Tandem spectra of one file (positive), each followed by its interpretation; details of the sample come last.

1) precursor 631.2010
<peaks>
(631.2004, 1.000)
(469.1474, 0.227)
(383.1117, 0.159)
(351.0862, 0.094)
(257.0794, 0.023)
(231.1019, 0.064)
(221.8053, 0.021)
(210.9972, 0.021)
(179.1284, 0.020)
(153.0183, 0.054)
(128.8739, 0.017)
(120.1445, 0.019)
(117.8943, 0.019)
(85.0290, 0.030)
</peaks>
Likely formula C31H34O14 ([M+H]+, ion C31H35O14+). A better scan would help confirm this. (p = 0.70). tR 5.5 min.
Peaks: 85.0290 C4H5O2+; 153.0183 C7H5O4+; 179.1284 C8H19O4+; 231.1019 C14H15O3+; 351.0862 C20H15O6+; 383.1117 C21H19O7+; 469.1474 C25H25O9+; 631.2004 precursor

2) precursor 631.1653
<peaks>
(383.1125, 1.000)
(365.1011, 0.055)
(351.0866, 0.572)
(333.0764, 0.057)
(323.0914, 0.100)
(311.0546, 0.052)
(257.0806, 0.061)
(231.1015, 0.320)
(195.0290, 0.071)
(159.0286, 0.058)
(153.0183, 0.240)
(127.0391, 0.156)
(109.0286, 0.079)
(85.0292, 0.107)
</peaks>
Tentative composition C30H31O15+. (p = 0.62). tR 5.6 min.
Peaks: 85.0292 C4H5O2+; 109.0286 C6H5O2+; 127.0391 C6H7O3+; 153.0183 C7H5O4+; 159.0286 C6H7O5+; 195.0290 C9H7O5+; 231.1015 C14H15O3+; 257.0806 C15H13O4+; 311.0546 C17H11O6+; 323.0914 C19H15O5+; 333.0764 C20H13O5+; 351.0866 C20H15O6+; 365.1011 C21H17O6+; 383.1125 C21H19O7+

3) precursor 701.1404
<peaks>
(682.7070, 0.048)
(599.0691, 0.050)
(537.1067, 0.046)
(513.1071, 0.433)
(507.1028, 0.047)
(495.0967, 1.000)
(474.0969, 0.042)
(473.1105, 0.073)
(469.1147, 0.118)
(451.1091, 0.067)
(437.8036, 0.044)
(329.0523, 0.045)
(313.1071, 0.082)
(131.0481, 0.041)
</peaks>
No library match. Tentative formulas, best first: C23H34NaO23+, score 0.08. tR 5.6 min.

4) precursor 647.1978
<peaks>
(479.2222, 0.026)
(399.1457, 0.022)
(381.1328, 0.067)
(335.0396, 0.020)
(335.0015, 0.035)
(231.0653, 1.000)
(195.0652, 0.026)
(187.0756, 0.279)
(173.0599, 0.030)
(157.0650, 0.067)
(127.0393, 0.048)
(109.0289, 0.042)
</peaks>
Likely formula C31H34O15 ([M+H]+, ion C31H35O15+). (p = 0.82). tR 5.6 min.
Peaks: 109.0289 C6H5O2+; 127.0393 C6H7O3+; 157.0650 C11H9O+; 187.0756 C12H11O2+; 231.0653 C13H11O4+; 381.1328 C22H21O6+

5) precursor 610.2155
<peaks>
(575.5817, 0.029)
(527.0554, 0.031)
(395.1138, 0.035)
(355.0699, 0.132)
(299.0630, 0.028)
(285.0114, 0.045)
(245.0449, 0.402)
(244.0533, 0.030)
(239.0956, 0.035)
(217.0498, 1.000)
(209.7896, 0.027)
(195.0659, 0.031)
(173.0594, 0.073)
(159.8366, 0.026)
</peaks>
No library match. Tentative formulas, best first: C32H33N3NaO8+, score 0.11. tR 5.6 min.

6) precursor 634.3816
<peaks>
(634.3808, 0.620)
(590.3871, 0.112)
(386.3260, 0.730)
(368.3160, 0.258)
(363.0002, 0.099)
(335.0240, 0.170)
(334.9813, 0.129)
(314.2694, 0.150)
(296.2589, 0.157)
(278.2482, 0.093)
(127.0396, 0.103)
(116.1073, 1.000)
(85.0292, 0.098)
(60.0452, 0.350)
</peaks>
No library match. No formula scored well. By mass alone: 127.0396 C6H7O3+, 116.1073 C6H14NO+, 85.0292 C4H5O2+, 60.0452 C2H6NO+. tR 5.6 min.

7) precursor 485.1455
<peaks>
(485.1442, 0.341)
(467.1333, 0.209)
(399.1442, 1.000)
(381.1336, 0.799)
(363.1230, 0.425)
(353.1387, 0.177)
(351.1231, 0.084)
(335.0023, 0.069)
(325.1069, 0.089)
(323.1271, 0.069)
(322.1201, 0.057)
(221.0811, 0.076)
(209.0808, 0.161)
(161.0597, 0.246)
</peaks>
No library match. Tentative formulas, best first: C25H25O10+, score 0.85; C26H21N4O6+, score 0.13. Under C25H25O10+: peaks explained: 467.1333 C25H23O9+, 399.1442 C22H23O7+, 381.1336 C22H21O6+, 363.1230 C22H19O5+, 353.1387 C21H21O5+, 351.1231 C21H19O5+, 325.1069 C19H17O5+, 323.1271 C20H19O4+, 221.0811 C12H13O4+, 209.0808 C11H13O4+, 161.0597 C10H9O2+. Precursor loses C3H2O3 to 399.1442. tR 5.8 min.

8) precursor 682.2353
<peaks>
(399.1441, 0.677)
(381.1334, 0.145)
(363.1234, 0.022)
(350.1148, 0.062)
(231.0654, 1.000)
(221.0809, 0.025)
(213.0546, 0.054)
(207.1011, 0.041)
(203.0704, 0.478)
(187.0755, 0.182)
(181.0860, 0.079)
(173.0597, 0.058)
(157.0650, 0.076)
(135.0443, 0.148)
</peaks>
Likely formula C31H36O16 ([M+NH4]+, ion C31H40NO16+). (p = 0.87). tR 5.8 min.
Peaks: 135.0443 C8H7O2+; 157.0650 C11H9O+; 173.0597 C11H9O2+; 181.0860 C10H13O3+; 187.0755 C12H11O2+; 203.0704 C12H11O3+; 207.1011 C12H15O3+; 213.0546 C13H9O3+; 231.0654 C13H11O4+; 381.1334 C22H21O6+; 399.1441 C22H23O7+

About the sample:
Species: Podophyllum peltatum
MS platform: Orbitrap Fusion
Setting: botanical garden, adult live plants
Material: stem
Data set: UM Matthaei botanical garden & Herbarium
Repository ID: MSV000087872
